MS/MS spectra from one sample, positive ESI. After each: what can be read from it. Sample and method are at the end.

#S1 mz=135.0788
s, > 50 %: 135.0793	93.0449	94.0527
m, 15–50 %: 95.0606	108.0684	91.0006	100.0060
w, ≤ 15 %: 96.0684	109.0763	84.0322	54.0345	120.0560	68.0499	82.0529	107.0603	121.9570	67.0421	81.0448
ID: Precursor loses HCN to 108.0684. By mass alone: 95.0606 C5H7N2+, 93.0449 C5H5N2+. No formula scored well. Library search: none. Eluted at 395 s.

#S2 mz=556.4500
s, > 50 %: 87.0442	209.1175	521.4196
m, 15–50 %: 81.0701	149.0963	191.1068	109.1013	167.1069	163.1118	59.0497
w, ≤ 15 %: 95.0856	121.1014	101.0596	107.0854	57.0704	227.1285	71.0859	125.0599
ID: By mass alone: 163.1118 C11H15O+, 125.0599 C7H9O2+, 109.1013 C8H13+, 107.0854 C8H11+, 95.0856 C7H11+, 87.0442 C4H7O2+, 81.0701 C6H9+, 71.0859 C5H11+, 59.0497 C3H7O+, 57.0704 C4H9+. No formula scored well. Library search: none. Eluted at 390 s.

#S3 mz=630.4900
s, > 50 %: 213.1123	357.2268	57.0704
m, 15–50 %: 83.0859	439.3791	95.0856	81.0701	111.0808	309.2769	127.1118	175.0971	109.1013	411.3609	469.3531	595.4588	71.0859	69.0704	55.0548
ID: By mass alone: 127.1118 C8H15O+, 111.0808 C7H11O+, 109.1013 C8H13+, 95.0856 C7H11+, 83.0859 C6H11+, 81.0701 C6H9+, 71.0859 C5H11+, 69.0704 C5H9+, 57.0704 C4H9+, 55.0548 C4H7+. No formula scored well. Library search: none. Eluted at 393 s.

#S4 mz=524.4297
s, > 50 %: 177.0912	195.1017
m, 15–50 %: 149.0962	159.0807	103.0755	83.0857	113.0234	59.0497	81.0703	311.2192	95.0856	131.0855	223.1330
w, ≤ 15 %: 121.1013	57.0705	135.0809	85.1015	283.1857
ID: Tentative formulas, best first: C31H58NO5+ (score 0.64, explains 92%). Assuming C31H58NO5+: main product ions: 223.1330 C13H19O3+, 195.1017 C11H15O3+, 177.0912 C11H13O2+, 159.0807 C11H11O+, 131.0855 C10H11+, 113.0234 C5H5O3+, 103.0755 C5H11O2+, 95.0856 C7H11+, 85.1015 C6H13+, 83.0857 C6H11+, 81.0703 C6H9+, 59.0497 C3H7O+, 57.0705 C4H9+. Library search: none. Eluted at 391 s.

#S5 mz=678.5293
s, > 50 %: 153.0910 [C9H13O2+]	361.2376 [C22H33O4+]	151.1118 [C10H15O+]	209.1173 [C12H17O3+]	267.1591 [C15H23O4+]
m, 15–50 %: 297.1693 [C16H25O5+]	183.1020 [C10H15O3+]	279.1586 [C16H23O4+]	141.0909 [C8H13O2+]	139.0751 [C8H11O2+]	145.1015 [C11H13+]	107.0855 [C8H11+]	223.1325 [C13H19O3+]	125.0963	81.0700 [C6H9+]	109.0647 [C7H9O+]	135.1167 [C10H15+]	149.0963
ID: Best ion formula, uncertain: C40H72NO7+. Eluted at 393 s.

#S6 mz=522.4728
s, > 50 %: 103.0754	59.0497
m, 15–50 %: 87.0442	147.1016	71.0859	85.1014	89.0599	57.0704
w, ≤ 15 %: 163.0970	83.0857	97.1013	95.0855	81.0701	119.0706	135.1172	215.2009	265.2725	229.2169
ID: By mass alone: 147.1016 C7H15O3+, 103.0754 C5H11O2+, 97.1013 C7H13+, 95.0855 C7H11+, 89.0599 C4H9O2+, 87.0442 C4H7O2+, 85.1014 C6H13+, 83.0857 C6H11+, 71.0859 C5H11+, 59.0497 C3H7O+, 57.0704 C4H9+. Commonly read as 89.0599 (polyethylene glycol unit), though other structures fit. No formula scored well. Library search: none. Eluted at 393 s.

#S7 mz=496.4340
s, > 50 %: 81.0701 [C6H9+]	177.1275 [C12H17O+]
m, 15–50 %: 195.1380 [C12H19O2+]	135.1169 [C10H15+]	159.1173 [C12H15+]	149.1325 [C11H17+]	95.0856 [C7H11+]	93.0700 [C7H9+]
w, ≤ 15 %: 107.0855 [C8H11+]	461.4396	121.1013	121.0650 [C8H9O+]	133.1010	99.0441 [C5H7O2+]	97.0648 [C6H9O+]	119.0856 [C9H11+]	101.0598 [C5H9O2+]	57.0704 [C4H9+]
ID: Best ion formula, uncertain: C30H58NO4+. Eluted at 397 s.

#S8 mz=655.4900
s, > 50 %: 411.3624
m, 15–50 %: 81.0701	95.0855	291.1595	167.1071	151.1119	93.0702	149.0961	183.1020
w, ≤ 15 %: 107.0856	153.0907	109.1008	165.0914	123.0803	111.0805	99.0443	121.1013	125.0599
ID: By mass alone: 151.1119 C10H15O+, 125.0599 C7H9O2+, 111.0805 C7H11O+, 109.1008 C8H13+, 107.0856 C8H11+, 99.0443 C5H7O2+, 95.0855 C7H11+, 93.0702 C7H9+, 81.0701 C6H9+. Tentative formulas, best first: C39H68NaO6+ (score 0.13, explains 100%); C41H67O6+ (score 0.09, explains 96%). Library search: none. Eluted at 396 s.

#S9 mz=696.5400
s, > 50 %: 99.0441 [C5H7O2+]	149.0963	377.2324 [C22H33O5+]
m, 15–50 %: 183.1018 [C10H15O3+]	167.1066 [C10H15O2+]	151.1118 [C10H15O+]	81.0700 [C6H9+]	109.0647 [C7H9O+]	95.0854 [C7H11+]	107.0855 [C8H11+]	359.2222 [C22H31O4+]	93.0700 [C7H9+]	165.0912 [C10H13O2+]	121.1011	111.0806 [C7H11O+]	125.0961	295.1541 [C16H23O5+]	133.1012
ID: Best ion formula, uncertain: C40H74NO8+. This scan alone may not settle the call. Eluted at 389 s.

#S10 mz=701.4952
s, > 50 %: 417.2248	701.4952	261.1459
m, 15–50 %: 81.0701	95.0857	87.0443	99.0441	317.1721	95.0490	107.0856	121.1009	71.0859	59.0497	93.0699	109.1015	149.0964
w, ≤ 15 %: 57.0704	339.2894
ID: By mass alone: 109.1015 C8H13+, 107.0856 C8H11+, 99.0441 C5H7O2+, 95.0857 C7H11+, 93.0699 C7H9+, 87.0443 C4H7O2+, 81.0701 C6H9+, 71.0859 C5H11+, 59.0497 C3H7O+, 57.0704 C4H9+. Tentative formulas, best first: C40H70NaO8+ (score 0.17, explains 100%). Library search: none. Eluted at 389 s.

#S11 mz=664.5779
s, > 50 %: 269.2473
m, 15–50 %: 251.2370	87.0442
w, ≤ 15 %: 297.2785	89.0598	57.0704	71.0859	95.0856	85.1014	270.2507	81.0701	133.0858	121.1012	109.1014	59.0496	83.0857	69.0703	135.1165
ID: By mass alone: 95.0856 C7H11+, 89.0598 C4H9O2+, 87.0442 C4H7O2+, 85.1014 C6H13+, 81.0701 C6H9+, 71.0859 C5H11+, 57.0704 C4H9+. No formula scored well. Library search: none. Eluted at 398 s.

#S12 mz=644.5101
s, > 50 %: 227.1281 [C12H19O4+]	371.2433 [C20H35O6+]	57.0704 [C4H9+]
m, 15–50 %: 439.3778 [C27H51O4+]	483.3692 [C28H51O6+]	125.0961	97.1012 [C7H13+]	189.1121 [C9H17O4+]	127.1118 [C8H15O+]	109.1013 [C8H13+]	81.0701 [C6H9+]	95.0855 [C7H11+]
w, ≤ 15 %: 71.0859 [C5H11+]	83.0858 [C6H11+]	67.0546 [C5H7+]	609.4721 [C36H65O7+]	107.0855 [C8H11+]	85.1014 [C6H13+]
ID: C36H70NO8+; most likely C36H66O8 as [M+NH4]+. No structure assigned. Eluted at 395 s.

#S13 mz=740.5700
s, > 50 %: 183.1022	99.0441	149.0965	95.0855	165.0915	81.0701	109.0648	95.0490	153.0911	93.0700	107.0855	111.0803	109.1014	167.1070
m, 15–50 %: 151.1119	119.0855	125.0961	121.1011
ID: By mass alone: 151.1119 C10H15O+, 119.0855 C9H11+, 109.1014 C8H13+, 109.0648 C7H9O+, 107.0855 C8H11+, 99.0441 C5H7O2+, 95.0855 C7H11+, 93.0700 C7H9+, 81.0701 C6H9+. Tentative formulas, best first: C42H78NO9+ (score 0.24, explains 100%). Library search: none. Eluted at 395 s.

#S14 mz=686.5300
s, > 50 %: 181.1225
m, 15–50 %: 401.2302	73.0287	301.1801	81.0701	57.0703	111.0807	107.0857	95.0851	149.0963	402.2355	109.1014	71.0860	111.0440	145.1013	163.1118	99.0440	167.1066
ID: By mass alone: 145.1013 C11H13+, 111.0807 C7H11O+, 109.1014 C8H13+, 107.0857 C8H11+, 99.0440 C5H7O2+, 95.0851 C7H11+, 81.0701 C6H9+, 73.0287 C3H5O2+, 71.0860 C5H11+, 57.0703 C4H9+. No formula scored well. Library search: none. Eluted at 396 s.

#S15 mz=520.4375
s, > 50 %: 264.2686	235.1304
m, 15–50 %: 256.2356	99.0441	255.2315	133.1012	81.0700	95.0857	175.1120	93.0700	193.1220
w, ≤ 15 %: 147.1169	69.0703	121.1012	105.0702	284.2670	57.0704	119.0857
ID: By mass alone: 147.1169 C11H15+, 119.0857 C9H11+, 105.0702 C8H9+, 99.0441 C5H7O2+, 95.0857 C7H11+, 93.0700 C7H9+, 81.0700 C6H9+, 69.0703 C5H9+, 57.0704 C4H9+. No formula scored well. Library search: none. Eluted at 391 s.

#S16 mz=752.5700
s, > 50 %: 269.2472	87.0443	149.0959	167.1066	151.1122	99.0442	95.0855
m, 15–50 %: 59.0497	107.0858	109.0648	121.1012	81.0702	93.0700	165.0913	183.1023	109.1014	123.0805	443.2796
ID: By mass alone: 151.1122 C10H15O+, 109.1014 C8H13+, 109.0648 C7H9O+, 107.0858 C8H11+, 99.0442 C5H7O2+, 95.0855 C7H11+, 93.0700 C7H9+, 87.0443 C4H7O2+, 81.0702 C6H9+, 59.0497 C3H7O+. Tentative formulas, best first: C43H78NO9+ (score 0.26, explains 96%). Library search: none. Eluted at 391 s.

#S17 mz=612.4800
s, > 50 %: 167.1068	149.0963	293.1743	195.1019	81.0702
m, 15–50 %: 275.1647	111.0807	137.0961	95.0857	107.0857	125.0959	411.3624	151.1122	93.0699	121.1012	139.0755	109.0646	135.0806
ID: By mass alone: 151.1122 C10H15O+, 137.0961 C9H13O+, 111.0807 C7H11O+, 107.0857 C8H11+, 95.0857 C7H11+, 93.0699 C7H9+, 81.0702 C6H9+. No formula scored well. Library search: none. Eluted at 398 s.

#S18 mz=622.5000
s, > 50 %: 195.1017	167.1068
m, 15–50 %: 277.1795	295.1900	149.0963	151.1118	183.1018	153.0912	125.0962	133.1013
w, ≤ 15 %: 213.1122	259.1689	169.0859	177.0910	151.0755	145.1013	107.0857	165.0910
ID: By mass alone: 151.1118 C10H15O+, 145.1013 C11H13+, 107.0857 C8H11+. Tentative formulas, best first: C32H68N3O8+ (score 0.15, explains 100%). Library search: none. Eluted at 392 s.

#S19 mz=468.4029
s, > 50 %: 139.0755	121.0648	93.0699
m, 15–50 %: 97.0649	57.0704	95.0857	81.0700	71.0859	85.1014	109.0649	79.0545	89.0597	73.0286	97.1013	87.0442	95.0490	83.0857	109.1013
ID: By mass alone: 121.0648 C8H9O+, 109.1013 C8H13+, 109.0649 C7H9O+, 97.1013 C7H13+, 97.0649 C6H9O+, 95.0857 C7H11+, 93.0699 C7H9+, 89.0597 C4H9O2+, 87.0442 C4H7O2+, 85.1014 C6H13+, 83.0857 C6H11+, 81.0700 C6H9+, 79.0545 C6H7+, 73.0286 C3H5O2+, 71.0859 C5H11+, 57.0704 C4H9+. Commonly read as 89.0597 (polyethylene glycol unit), though other structures fit. No formula scored well. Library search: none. Eluted at 397 s.

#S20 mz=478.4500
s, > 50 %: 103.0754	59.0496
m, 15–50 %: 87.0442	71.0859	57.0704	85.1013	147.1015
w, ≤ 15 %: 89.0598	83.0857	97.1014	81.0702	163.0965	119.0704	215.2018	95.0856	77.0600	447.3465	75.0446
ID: By mass alone: 119.0704 C5H11O3+, 103.0754 C5H11O2+, 97.1014 C7H13+, 89.0598 C4H9O2+, 87.0442 C4H7O2+, 85.1013 C6H13+, 83.0857 C6H11+, 81.0702 C6H9+, 71.0859 C5H11+, 59.0496 C3H7O+, 57.0704 C4H9+. No formula scored well. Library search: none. Eluted at 397 s.

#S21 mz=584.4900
s, > 50 %: 411.3625
m, 15–50 %: 87.0442 [C4H7O2+]	409.3684 [C26H49O3+]	81.0701 [C6H9+]	95.0856 [C7H11+]	153.0911 [C9H13O2+]	99.0440 [C5H7O2+]	111.0805 [C7H11O+]	465.3944 [C29H53O4+]	191.1072 [C12H15O2+]	93.0699 [C7H9+]	95.0493 [C6H7O+]	57.0704 [C4H9+]
w, ≤ 15 %: 109.1014 [C8H13+]	71.0860 [C5H11+]	145.1013 [C11H13+]	151.1117 [C10H15O+]	193.1224 [C12H17O2+]
ID: Best ion formula, uncertain: C34H66NO6+. Eluted at 392 s.

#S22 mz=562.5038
s, > 50 %: 255.2319 [C16H31O2+]	283.2628 [C18H35O2+]
m, 15–50 %: 237.2216 [C16H29O+]
w, ≤ 15 %: 87.0442 [C4H7O2+]	89.0598	95.0855 [C7H11+]	71.0859 [C5H11+]	265.2523 [C18H33O+]	81.0702 [C6H9+]	57.0704 [C4H9+]	256.2362	151.0966 [C6H15O4+]	121.1013	85.1014 [C6H13+]	109.1012 [C8H13+]	97.1014 [C7H13+]	107.0855 [C8H11+]	133.0861
ID: Best ion formula, uncertain: C32H68NO6+. Eluted at 389 s.

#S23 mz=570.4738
s, > 50 %: 209.1174 [C12H17O3+]	81.0701 [C6H9+]	167.1068 [C10H15O2+]	111.0805 [C7H11O+]
m, 15–50 %: 191.1068 [C12H15O2+]	163.1122 [C11H15O+]	149.0961	101.0598 [C5H9O2+]	99.0443 [C5H7O2+]	151.1119 [C10H15O+]	95.0856 [C7H11+]	109.0648 [C7H9O+]	107.0856 [C8H11+]	227.1278 [C12H19O4+]	121.1013
w, ≤ 15 %: 83.0492 [C5H7O+]	535.4342 [C33H59O5+]	125.0962
ID: Best ion formula, uncertain: C33H64NO6+. This ion alone may not settle the call. Eluted at 392 s.

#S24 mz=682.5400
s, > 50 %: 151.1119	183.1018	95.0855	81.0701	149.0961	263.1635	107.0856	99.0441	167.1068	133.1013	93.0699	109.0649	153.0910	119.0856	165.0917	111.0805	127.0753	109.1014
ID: Tentative formulas, best first: C43H72NO5+ (score 0.78, explains 96%); C36H77NO8P+ (score 0.08, explains 100%). If right, neutral C43H68O5, [M+NH4]+. Assuming C43H72NO5+: main product ions: 263.1635 C16H23O3+, 183.1018 C10H15O3+, 167.1068 C10H15O2+, 165.0917 C10H13O2+, 153.0910 C9H13O2+, 151.1119 C10H15O+, 127.0753 C7H11O2+, 119.0856 C9H11+, 111.0805 C7H11O+, 109.1014 C8H13+, 109.0649 C7H9O+, 107.0856 C8H11+, 99.0441 C5H7O2+, 95.0855 C7H11+, 93.0699 C7H9+, 81.0701 C6H9+. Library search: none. Eluted at 393 s.

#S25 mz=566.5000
s, > 50 %: 103.0754 [C5H11O2+]
m, 15–50 %: 59.0497 [C3H7O+]	147.1017 [C7H15O3+]	87.0442 [C4H7O2+]	85.1013 [C6H13+]	89.0598	71.0859 [C5H11+]
w, ≤ 15 %: 57.0704 [C4H9+]	163.0967 [C7H15O4+]	81.0702 [C6H9+]	83.0858 [C6H11+]	121.0861	97.1015 [C7H13+]	282.2768	229.2155 [C14H29O2+]	310.3082	95.0857	447.3460
ID: Best ion formula, uncertain: C31H68NO7+. Eluted at 390 s.
Candidates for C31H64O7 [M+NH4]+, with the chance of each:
CCCCCCCCCCCCCCCCCCOCCOCCOCCOCCOCCOCCOC, p=28%
none of these, p=72%

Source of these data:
Organism or sample type: Homo sapiens
Acquired on: Q Exactive
Study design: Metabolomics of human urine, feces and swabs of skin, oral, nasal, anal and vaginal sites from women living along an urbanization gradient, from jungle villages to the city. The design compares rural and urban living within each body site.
Material: vagina
Clinical group: healthy
Extract: ethanol-water (9:1)
Method: C18 positive ESI, Q Exactive
Data set: Amerindians UrbanizationGradient
